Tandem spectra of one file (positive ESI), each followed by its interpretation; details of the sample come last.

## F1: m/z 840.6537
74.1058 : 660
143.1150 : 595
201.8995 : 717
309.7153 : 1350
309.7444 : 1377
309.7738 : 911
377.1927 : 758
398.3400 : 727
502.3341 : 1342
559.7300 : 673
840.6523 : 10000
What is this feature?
The ion is C46H91NNaO10+. Another ion of the same compound would help confirm this. RT 6.6 min.

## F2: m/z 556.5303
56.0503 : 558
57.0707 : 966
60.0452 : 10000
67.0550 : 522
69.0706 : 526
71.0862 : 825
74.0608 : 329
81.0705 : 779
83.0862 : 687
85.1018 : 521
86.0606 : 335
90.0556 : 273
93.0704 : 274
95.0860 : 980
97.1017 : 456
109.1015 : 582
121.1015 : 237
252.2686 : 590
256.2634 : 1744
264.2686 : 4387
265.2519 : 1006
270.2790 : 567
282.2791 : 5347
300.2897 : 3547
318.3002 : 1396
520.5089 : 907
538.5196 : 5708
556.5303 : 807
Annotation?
Mass differences fit H2O to 538.5196. Probably Cer 34:0;O3, C34H69NO4, as [M+H]+. RT 6.6 min.

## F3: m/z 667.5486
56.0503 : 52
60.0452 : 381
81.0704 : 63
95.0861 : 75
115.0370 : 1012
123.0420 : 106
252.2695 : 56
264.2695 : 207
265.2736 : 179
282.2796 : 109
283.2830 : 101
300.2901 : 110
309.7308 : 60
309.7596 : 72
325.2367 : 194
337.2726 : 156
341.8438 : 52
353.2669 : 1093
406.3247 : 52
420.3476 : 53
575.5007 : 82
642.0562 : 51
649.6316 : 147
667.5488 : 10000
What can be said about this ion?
Small ions: 95.0861 C7H11+, 81.0704 C6H9+. Formula: undetermined. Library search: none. RT 6.9 min.

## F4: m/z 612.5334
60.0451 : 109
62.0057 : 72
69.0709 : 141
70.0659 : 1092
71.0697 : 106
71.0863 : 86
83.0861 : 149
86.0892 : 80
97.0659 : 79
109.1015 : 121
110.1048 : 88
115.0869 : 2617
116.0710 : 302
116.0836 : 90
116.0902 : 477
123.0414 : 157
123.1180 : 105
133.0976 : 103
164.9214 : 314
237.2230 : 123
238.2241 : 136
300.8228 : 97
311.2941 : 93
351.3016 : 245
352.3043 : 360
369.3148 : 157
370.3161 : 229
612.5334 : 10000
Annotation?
Small ions: 116.0710 C5H10NO2+, 115.0869 C5H11N2O+, 83.0861 C6H11+, 70.0659 C4H8N+. Formula: undetermined. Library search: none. RT 6.9 min.

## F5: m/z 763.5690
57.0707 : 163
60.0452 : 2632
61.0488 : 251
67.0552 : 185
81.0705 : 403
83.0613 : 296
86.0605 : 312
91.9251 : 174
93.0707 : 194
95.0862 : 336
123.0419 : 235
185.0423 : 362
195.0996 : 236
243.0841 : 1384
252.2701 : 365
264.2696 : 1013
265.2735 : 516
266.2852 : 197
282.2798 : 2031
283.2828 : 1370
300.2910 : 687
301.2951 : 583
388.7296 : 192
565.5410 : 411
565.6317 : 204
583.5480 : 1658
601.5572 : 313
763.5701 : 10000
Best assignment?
Small ions: 95.0862 C7H11+, 93.0707 C7H9+, 86.0605 C4H8NO+, 81.0705 C6H9+. Formula: undetermined. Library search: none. RT 7.0 min.

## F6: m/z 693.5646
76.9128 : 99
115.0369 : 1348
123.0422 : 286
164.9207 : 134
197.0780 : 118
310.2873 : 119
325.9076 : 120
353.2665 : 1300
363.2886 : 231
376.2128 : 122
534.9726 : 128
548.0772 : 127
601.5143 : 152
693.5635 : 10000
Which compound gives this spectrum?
Best ion formula, uncertain: C40H78NaO7+. RT 7.0 min.

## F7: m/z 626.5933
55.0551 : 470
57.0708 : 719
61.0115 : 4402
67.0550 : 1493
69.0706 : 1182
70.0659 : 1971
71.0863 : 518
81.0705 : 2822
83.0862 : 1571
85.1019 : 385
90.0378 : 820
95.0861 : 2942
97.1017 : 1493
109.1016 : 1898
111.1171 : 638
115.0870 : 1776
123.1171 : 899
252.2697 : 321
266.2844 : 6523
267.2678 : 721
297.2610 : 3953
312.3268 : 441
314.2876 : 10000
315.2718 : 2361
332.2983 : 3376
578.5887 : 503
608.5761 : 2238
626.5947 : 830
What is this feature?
Best ion formula, uncertain: C39H80NO2S+. RT 7.0 min.
Candidates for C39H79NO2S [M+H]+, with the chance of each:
- CCCCCCCCCCCCCCCCCCCC(=O)NC(CSC)C(O)CCCCCCCCCCCCCCC (in silico), p=0.12
- something else, p=0.88

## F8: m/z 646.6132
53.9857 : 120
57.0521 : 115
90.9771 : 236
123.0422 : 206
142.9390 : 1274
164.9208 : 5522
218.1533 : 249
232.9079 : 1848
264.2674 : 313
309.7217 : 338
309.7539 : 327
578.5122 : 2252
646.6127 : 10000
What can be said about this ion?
Reads as inorganic or metal-containing ion. RT 7.1 min.

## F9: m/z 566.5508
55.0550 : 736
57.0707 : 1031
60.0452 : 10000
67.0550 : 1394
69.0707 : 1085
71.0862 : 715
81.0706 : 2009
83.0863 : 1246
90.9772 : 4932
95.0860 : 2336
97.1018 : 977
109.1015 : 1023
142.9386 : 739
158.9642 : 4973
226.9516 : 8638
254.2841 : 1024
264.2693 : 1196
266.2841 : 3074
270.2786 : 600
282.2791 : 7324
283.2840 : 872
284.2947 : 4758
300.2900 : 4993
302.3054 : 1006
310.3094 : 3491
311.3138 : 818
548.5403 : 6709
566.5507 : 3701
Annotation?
Mass differences fit H2O to 548.5403. Tentatively the lipid Cer 36:1;O2 (C36H71NO3, [M+H]+). RT 7.3 min.

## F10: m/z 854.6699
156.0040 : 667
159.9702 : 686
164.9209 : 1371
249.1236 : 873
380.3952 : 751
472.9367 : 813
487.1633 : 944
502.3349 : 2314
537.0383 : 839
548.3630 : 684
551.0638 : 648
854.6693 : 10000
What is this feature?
The ion is C47H93NNaO10+. Another ion of the same compound would help confirm this. RT 7.5 min.

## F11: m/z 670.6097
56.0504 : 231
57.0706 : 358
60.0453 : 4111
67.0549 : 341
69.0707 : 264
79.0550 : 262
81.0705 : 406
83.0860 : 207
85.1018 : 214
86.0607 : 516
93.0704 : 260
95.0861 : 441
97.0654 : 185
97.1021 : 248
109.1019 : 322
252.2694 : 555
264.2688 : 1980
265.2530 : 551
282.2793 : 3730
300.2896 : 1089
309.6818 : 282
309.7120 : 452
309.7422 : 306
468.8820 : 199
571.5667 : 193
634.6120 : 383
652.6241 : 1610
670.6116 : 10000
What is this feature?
Tentatively the lipid Cer 42:2;O2 (C42H81NO3, [M+Na]+). Another ion of the same compound would help confirm this. RT 7.6 min.

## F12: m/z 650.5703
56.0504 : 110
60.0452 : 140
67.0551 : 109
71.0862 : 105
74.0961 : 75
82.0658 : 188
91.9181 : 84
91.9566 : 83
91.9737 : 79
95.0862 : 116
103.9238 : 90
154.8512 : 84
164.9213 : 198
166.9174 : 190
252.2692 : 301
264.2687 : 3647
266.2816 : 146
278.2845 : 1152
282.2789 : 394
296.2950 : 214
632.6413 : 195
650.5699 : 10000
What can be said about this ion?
Tentatively the lipid Cer 38:0;O4 (C38H77NO5, [M+Na]+). Another ion of the same compound would help confirm this. RT 7.7 min.

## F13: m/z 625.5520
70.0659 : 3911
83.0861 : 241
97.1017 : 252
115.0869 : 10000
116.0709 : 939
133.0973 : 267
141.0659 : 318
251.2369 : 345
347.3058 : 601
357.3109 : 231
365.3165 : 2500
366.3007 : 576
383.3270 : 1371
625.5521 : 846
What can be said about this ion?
Likely formula C37H72N2O5 ([M+H]+, ion C37H73N2O5+). RT 7.7 min.
Candidates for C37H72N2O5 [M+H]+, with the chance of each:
- Ornithine-containing lipid, CC(C)CCCCCCCCCCCC(=O)OC(CCCCCCCCCCCC(C)C)CC(=O)NC(CCCN)C(=O)O, p=0.19
- CCCCCCCCCCCCCCC(CC(=O)NC(CCCN)C(=O)O)OC(=O)CCCCCCCCCCCC(C)C (in silico), p=0.05
- something else, p=0.76

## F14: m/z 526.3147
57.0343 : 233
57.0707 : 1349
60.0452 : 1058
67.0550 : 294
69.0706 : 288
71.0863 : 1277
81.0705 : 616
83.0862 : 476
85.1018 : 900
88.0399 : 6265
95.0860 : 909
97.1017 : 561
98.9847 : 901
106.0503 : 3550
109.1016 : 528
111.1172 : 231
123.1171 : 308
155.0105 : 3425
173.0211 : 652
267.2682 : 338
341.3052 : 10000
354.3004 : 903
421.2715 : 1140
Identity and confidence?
Tentatively the lipid LPS 18:0 (C24H48NO9P, [M+H]+). RT 7.8 min.

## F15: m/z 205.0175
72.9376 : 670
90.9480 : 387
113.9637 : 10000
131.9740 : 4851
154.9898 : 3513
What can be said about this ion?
Reads as inorganic or metal-containing ion. RT 7.8 min.

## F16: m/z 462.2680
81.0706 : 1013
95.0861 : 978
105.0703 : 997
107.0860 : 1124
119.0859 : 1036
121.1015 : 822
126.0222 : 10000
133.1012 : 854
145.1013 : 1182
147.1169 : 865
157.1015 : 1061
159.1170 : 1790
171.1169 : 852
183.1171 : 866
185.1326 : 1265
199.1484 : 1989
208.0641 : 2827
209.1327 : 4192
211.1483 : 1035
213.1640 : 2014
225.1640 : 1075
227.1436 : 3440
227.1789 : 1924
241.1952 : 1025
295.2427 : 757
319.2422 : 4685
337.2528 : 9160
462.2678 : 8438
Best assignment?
Best ion formula, uncertain: C26H40NO4S+. RT 7.8 min.

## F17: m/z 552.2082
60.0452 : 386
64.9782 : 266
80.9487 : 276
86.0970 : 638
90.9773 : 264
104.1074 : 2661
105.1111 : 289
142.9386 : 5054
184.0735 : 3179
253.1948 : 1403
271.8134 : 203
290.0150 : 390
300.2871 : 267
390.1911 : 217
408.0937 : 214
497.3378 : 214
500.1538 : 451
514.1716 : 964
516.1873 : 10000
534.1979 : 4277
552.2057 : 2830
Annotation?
Mass differences fit H2O to 534.1979, 2 H2O to 516.1873. Small ions: 104.1074 C5H14NO+, 86.0970 C5H12N+. Formula: undetermined. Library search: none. RT 7.8 min.

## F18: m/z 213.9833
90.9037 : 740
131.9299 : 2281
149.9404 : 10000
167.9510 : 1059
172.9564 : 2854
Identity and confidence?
Reads as inorganic or metal-containing ion. RT 7.8 min.

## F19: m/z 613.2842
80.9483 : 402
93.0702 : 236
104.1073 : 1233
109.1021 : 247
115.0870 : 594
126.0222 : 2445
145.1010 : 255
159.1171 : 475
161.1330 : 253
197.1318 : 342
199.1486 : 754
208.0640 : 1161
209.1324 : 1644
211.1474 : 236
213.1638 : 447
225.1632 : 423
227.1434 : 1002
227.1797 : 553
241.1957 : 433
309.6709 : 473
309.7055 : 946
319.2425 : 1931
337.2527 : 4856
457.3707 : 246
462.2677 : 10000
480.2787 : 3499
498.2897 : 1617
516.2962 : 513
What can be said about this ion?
The ion is C26H49N2O10S2+. RT 7.9 min.

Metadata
Source: Mus musculus
Instrument: Q Exactive
Treatment: no spike-in
Genotype: ApoE knockout
Material: feces
Title: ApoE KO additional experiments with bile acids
